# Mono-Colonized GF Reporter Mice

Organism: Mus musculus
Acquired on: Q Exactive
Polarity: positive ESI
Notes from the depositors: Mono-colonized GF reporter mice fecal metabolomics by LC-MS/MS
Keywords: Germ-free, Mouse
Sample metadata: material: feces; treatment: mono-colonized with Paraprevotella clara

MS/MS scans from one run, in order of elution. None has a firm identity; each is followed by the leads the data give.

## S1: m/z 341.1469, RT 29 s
70.0654  32 [C4H8N+]
72.0811  4
84.0445  9 [C4H6NO+]
84.0810  11 [C5H10N+]
116.0708  100 [C5H10NO2+]
130.0866  4 [C6H12NO2+]
148.1122  5 [C10H14N+ loss of C4H7N3O6]
175.1237  9 [C11H15N2+ loss of C3H6N2O6]
181.0612  8 [C8H9N2O3+ loss of C6H12N2O3]
195.0771  4 [C9H11N2O3+ loss of C5H10N2O3]
196.0613  4
208.0832  14
209.0562  4 [C9H9N2O4+ loss of C5H12N2O2]
277.1165  4
What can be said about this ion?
C14H21N4O6+; most likely C14H20N4O6 as [M+H]+. No structure assigned.
Candidates, with the chance of each: NC(=O)CC(NC(=O)C1CCC(=O)N1)C(=O)N1CCCC1C(=O)O as [M+H]+ (in silico) 0.16; Glu-Asn-Pro, NC(=O)CC(NC(=O)C(N)CCC(=O)O)C(=O)N1CCCC1C(=O)O as [M+H-H2O]+ 0.04; not listed 0.80

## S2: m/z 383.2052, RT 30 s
70.0655  98 [C4H8N+]
84.0810  24 [C5H10N+]
110.0716  32 [C5H8N3+]
112.0871  22 [C5H10N3+]
116.0709  78 [C5H10NO2+]
120.0811  32 [C8H10N+]
156.0770  24 [C6H10N3O2+]
166.0866  29 [C9H12NO2+]
202.0981  20 [C11H12N3O+ loss of C5H15N3O4]
213.1241  23 [C10H17N2O3+ loss of C6H10N4O2]
225.0984  16 [C9H13N4O3+ loss of C7H14N2O2]
240.1456  17 [C10H18N5O2+ loss of C6H9NO3]
268.1408  35 [C11H18N5O3+ loss of C5H9NO2]
383.2046  100 [precursor]
What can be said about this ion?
C16H27N6O5+; most likely C16H26N6O5 as [M+H]+. No structure assigned.
Candidates for C16H26N6O5 [M+H]+, with the chance of each: N=C(N)NCCCC(NC(=O)C1CCC(=O)N1)C(=O)N1CCCC1C(=O)O (in silico) 0.15; not listed 0.85

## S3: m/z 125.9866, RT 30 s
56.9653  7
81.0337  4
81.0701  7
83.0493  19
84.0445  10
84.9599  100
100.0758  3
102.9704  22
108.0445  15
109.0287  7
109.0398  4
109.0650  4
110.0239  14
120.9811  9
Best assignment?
Probably not a sample metabolite as such: calcium adduct ion, CaC3H4NO2+.

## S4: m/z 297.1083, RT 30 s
70.0291  48 [C3H4NO+]
74.0239  12 [C2H4NO2+]
119.0494  7 [C8H7O+ loss of C5H10N2O5]
123.0442  10 [C7H7O2+ loss of C6H10N2O4]
136.0761  100 [C8H10NO+ loss of C5H7NO5]
137.0795  9
147.0443  7 [C9H7O2+ loss of C4H10N2O4]
165.0548  52 [C9H9O3+ loss of C4H8N2O3]
166.0726  11
182.0816  47 [C9H12NO3+ loss of C4H5NO3]
205.0975  8 [C11H13N2O2+ loss of C2H4O4]
251.1028  63 [C12H15N2O4+ loss of CH2O2]
252.1065  10
297.1083  17 [precursor]
Which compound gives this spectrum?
[M+H]+ of C13H16N2O6; best candidate, uncertain: NC(CC(=O)NC(Cc1ccc(O)cc1)C(=O)O)C(=O)O.
Candidates for C13H16N2O6 [M+H]+, with the chance of each: NC(CC(=O)NC(Cc1ccc(O)cc1)C(=O)O)C(=O)O 0.62; Aspartyltyrosine, NC(CC(=O)O)C(=O)NC(Cc1ccc(O)cc1)C(=O)O 0.09; not listed 0.29

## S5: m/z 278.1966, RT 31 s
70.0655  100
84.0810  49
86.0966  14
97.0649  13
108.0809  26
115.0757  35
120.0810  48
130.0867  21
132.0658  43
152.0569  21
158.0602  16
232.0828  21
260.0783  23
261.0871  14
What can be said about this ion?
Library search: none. Tentative formulas, best first: C13H28NO5+ 0.60. If C13H28NO5+: peaks explained: 115.0757 C6H11O2+, 97.0649 C6H9O+.

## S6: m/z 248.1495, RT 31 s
70.0655  52 [C4H8N+ loss of C7H14O5]
84.0810  61 [C5H10N+ loss of C6H12O5]
86.0967  40 [C5H12N+ loss of C6H10O5]
103.0392  40 [C4H7O3+ loss of C7H15NO2]
114.0664  48
115.0757  95 [C6H11O2+ loss of C5H11NO3]
129.0549  100 [C6H9O3+ loss of C5H13NO2]
169.0864  33 [C9H13O3+ loss of C2H9NO2]
178.0546  33
187.0970  39 [C9H15O4+ loss of C2H7NO]
197.0816  37
222.0442  63
224.9276  50
231.0763  40
Which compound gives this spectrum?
Ion formula probably C11H22NO5+.

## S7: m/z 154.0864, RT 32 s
67.0546  20 [C5H7+ loss of C3H5NO2]
72.9374  42
90.9478  17
95.0493  23 [C6H7O+ loss of C2H5NO]
95.0856  33 [C7H11+ loss of CHNO2]
97.0649  67 [C6H9O+ loss of C2H3NO]
109.0650  51 [C7H9O+ loss of CH3NO]
109.1015  22
110.0715  46
111.0806  20 [C7H11O+ loss of HNCO]
112.0758  29 [C6H10NO+ loss of C2H2O]
113.9639  100
131.9746  35
154.0865  72 [precursor]
Annotation?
The ion is C8H12NO2+.

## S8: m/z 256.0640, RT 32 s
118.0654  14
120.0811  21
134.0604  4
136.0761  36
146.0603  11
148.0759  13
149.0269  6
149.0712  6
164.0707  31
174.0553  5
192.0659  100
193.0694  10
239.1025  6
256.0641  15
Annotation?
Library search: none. Tentative formulas, best first: C11H14NO4S+ 0.76. If right, neutral C11H13NO4S, [M+H]+. If C11H14NO4S+: fragments: 192.0659 C10H10NO3+, 174.0553 C10H8NO2+, 164.0707 C9H10NO2+, 149.0269 C5H9O3S+, 148.0759 C9H10NO+, 146.0603 C9H8NO+, 136.0761 C8H10NO+, 134.0604 C8H8NO+, 120.0811 C8H10N+, 118.0654 C8H8N+.
